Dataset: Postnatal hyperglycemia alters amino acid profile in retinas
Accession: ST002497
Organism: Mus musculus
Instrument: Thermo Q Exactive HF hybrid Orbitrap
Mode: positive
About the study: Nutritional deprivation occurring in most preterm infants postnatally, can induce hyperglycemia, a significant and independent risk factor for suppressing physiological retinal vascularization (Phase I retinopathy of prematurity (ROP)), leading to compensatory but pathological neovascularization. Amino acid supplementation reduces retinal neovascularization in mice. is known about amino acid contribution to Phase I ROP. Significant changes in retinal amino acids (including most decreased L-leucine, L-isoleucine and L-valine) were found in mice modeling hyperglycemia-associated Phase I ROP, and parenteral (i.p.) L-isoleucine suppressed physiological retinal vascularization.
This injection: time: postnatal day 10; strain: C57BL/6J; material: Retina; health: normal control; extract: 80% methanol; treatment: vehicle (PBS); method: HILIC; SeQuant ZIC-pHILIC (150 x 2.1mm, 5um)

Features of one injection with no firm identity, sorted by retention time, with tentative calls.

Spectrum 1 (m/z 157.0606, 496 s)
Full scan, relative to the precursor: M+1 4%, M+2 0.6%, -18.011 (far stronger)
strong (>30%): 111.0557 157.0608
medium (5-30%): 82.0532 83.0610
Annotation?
Likely O=C(O)C(O)Cc1c[nH]cn1 (C6H8N2O3, [M+H]+). Likely class: Azoles.
Fragment ions: 83.0610 C4H7N2+ (piece *Cc1c[nH]cn1) | 111.0557 C5H7N2O+ (loss of CH2O2) | 157.0608 C6H9N2O3+ precursor
Structure candidates for C6H8N2O3 [M+H]+, most likely first: O=C(O)C(O)Cc1c[nH]cn1 0.81 | other 0.19

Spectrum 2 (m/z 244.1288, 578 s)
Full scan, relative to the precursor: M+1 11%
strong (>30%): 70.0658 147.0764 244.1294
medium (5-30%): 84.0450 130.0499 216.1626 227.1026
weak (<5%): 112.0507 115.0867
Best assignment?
[M+H]+ of C10H17N3O4; probably Pro-Gln, NC(=O)CCC(NC(=O)C1CCCN1)C(=O)O or a near isomer. Likely class: Carboxylic acids and derivatives.
Fragment ions: 70.0658 C4H8N+ (loss of C6H10N2O4) | 84.0450 C4H6NO+ (loss of C6H12N2O3) | 130.0499 C5H8NO3+ (loss of C5H10N2O) | 147.0764 C5H11N2O3+ (loss of C5H7NO) | 227.1026 C10H15N2O4+ (loss of NH3) | 244.1294 C10H18N3O4+ precursor
Structure candidates for C10H17N3O4 [M+H]+, most likely first: Pro-Gln, NC(=O)CCC(NC(=O)C1CCCN1)C(=O)O 0.83 | other 0.17

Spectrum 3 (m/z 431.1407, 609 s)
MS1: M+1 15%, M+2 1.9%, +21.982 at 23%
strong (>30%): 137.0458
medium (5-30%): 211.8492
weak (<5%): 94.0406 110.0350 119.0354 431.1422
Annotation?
Ion formula probably C16H23N4O10+.
Fragment ions: 137.0458 C5H5N4O+ | 431.1422 C16H23N4O10+ precursor
Structure candidates for C16H22N4O10 [M+H]+, most likely first: O=c1[nH]cnc2c1ncn2C1OC(CO)C(OC2OC(CO)C(O)C(O)C2O)C1O 0.08 | O=c1[nH]cnc2c1ncn2C1OC(CO)C(O)C1OC1OC(CO)C(O)C(O)C1O 0.08 | other 0.84

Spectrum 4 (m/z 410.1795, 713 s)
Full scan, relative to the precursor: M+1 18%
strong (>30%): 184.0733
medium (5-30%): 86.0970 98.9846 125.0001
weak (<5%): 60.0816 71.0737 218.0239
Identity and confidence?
Small ions: 86.0970 C5H12N+.

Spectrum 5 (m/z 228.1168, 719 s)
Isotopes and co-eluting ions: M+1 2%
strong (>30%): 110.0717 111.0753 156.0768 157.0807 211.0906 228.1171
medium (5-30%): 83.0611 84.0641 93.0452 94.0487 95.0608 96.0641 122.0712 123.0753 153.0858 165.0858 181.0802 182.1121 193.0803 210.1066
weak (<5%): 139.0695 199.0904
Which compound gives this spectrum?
The ion is C9H15N4O3+. The selected precursor is its M+1 isotope peak.

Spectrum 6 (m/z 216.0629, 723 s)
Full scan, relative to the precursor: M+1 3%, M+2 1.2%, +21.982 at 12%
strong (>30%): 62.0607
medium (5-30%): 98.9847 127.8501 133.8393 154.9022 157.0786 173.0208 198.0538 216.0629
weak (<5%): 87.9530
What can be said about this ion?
Likely glycerol-3-phosphoethanolamine, NCCOP(=O)(O)OCC(O)CO (C5H14NO6P, [M+H]+). Likely class: Glycerophospholipids.
Fragment ions: 62.0607 C2H8NO+ (loss of C3H7O5P) | 98.9847 H4O4P+ (loss of C5H11NO2) | 173.0208 C3H10O6P+ (loss of C2H5N) | 198.0538 C5H13NO5P+ (loss of H2O) | 216.0629 C5H15NO6P+ precursor
Structure candidates for C5H14NO6P [M+H]+, most likely first: glycerol-3-phosphoethanolamine, NCCOP(=O)(O)OCC(O)CO 0.85 | other 0.15

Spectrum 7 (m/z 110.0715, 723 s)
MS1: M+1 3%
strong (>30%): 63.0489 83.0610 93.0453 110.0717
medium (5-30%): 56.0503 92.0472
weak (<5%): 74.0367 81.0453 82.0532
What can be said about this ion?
Likely formula C5H7N3 ([M+H]+, ion C5H8N3+).
Fragment ions: 56.0503 C3H6N+ (loss of C2H2N2) | 81.0453 C4H5N2+ (loss of CH3N) | 83.0610 C4H7N2+ (loss of HCN) | 93.0453 C5H5N2+ (loss of NH3) | 110.0717 C5H8N3+ precursor

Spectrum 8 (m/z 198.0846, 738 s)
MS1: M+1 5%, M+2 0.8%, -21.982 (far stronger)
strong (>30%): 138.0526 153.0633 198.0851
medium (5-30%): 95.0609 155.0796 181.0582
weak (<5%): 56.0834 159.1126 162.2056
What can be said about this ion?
Likely Citrulline, NC(=O)NCCCC(N)C(=O)O (C6H13N3O3, [M+Na]+). Likely class: Carboxylic acids and derivatives.
Fragment ions: 95.0609 C5H7N2+ (loss of CH6NNaO3) | 138.0526 C5H9NNaO2+ (loss of CH4N2O) | 153.0633 C5H10N2NaO2+ (loss of CH3NO) | 155.0796 C5H12N2NaO2+ (loss of HNCO) | 181.0582 C6H10N2NaO3+ (loss of NH3) | 198.0851 C6H13N3NaO3+ precursor
Structure candidates for C6H13N3O3 [M+Na]+, most likely first: Citrulline, NC(=O)NCCCC(N)C(=O)O 0.87 | other 0.13

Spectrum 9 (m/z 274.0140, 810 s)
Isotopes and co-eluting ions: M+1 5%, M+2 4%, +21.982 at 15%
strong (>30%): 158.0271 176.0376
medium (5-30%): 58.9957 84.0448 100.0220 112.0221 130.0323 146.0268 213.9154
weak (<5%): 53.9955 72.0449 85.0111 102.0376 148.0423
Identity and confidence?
Losses from the precursor: H3PO4 to 176.0376. Small ions: 84.0448 C4H6NO+. Candidate ion formulas, none certain: C6H13NO7PS+ (score 0.42, explains 64%). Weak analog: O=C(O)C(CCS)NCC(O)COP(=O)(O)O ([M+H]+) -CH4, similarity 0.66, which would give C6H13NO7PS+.

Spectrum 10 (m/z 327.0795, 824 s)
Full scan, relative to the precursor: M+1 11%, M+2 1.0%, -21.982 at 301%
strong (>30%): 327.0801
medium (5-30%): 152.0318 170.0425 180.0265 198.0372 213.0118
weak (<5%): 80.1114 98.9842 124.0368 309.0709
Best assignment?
[M+Na]+ of C11H16N2O8; probably spaglumic acid, CC(=O)NC(CC(=O)O)C(=O)NC(CCC(=O)O)C(=O)O or a near isomer. Likely class: Carboxylic acids and derivatives.
Fragment ions: 124.0368 C4H7NNaO2+ | 152.0318 C5H7NNaO3+ (loss of C6H9NO5) | 170.0425 C5H9NNaO4+ (loss of C6H7NO4) | 180.0265 C6H7NNaO4+ (loss of C5H9NO4) | 198.0372 C6H9NNaO5+ (loss of C5H7NO3) | 213.0118 C5H6N2NaO6+ (loss of C6H10O2) | 309.0709 C11H14N2NaO7+ (loss of H2O) | 327.0801 C11H16N2NaO8+ precursor
Structure candidates for C11H16N2O8 [M+Na]+, most likely first: spaglumic acid, CC(=O)NC(CC(=O)O)C(=O)NC(CCC(=O)O)C(=O)O 0.81 | CC(=O)NC(CC(=O)NC(CCC(=O)O)C(=O)O)C(=O)O 0.09 | other 0.10

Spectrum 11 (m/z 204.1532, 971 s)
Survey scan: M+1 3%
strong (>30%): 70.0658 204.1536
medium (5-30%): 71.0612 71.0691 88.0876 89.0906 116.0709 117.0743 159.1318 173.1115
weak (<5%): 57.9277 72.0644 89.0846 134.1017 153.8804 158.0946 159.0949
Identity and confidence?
Losses from the precursor: CH5N to 173.1115, CH3NO to 159.1318, C2H7N to 159.0949. Small ions: 88.0876 C3H10N3+.

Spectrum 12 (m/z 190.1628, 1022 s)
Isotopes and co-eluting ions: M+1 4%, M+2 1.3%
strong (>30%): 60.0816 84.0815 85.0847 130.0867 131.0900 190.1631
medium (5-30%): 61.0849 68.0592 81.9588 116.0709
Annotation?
The ion is C9H21N2O2+. The selected precursor is its M+1 isotope peak.

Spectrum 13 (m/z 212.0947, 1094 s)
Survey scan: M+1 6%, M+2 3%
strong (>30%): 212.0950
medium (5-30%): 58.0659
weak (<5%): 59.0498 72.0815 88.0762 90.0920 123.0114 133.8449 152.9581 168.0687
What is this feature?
The ion is C7H18NO4S+. Likely class: Organic sulfonic acids and derivatives.
Fragment ions: 58.0659 C3H8N+ (loss of C4H10O4S) | 59.0498 C3H7O+ (loss of C4H11NO3S) | 72.0815 C4H10N+ (loss of C3H8O4S) | 88.0762 C4H10NO+ (loss of C3H8O3S) | 90.0920 C4H12NO+ (loss of C3H6O3S) | 123.0114 C3H7O3S+ (loss of C4H11NO) | 168.0687 C5H14NO3S+ (loss of C2H4O) | 212.0950 C7H18NO4S+ precursor
Structure candidates for C7H17NO4S [M+H]+, most likely first: C[N+](C)(CCO)CCCS(=O)(=O)[O-] 0.30 | other 0.70

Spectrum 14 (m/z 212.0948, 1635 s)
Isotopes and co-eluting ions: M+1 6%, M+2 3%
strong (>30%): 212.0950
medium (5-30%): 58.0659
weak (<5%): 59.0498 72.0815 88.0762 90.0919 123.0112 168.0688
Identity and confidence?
The ion is C7H18NO4S+. Likely class: Organic sulfonic acids and derivatives.
Fragment ions: 58.0659 C3H8N+ (loss of C4H10O4S) | 59.0498 C3H7O+ (loss of C4H11NO3S) | 72.0815 C4H10N+ (loss of C3H8O4S) | 88.0762 C4H10NO+ (loss of C3H8O3S) | 90.0919 C4H12NO+ (loss of C3H6O3S) | 123.0112 C3H7O3S+ (loss of C4H11NO) | 168.0688 C5H14NO3S+ (loss of C2H4O) | 212.0950 C7H18NO4S+ precursor
Structure candidates for C7H17NO4S [M+H]+, most likely first: C[N+](C)(CCO)CCCS(=O)(=O)[O-] 0.30 | other 0.70
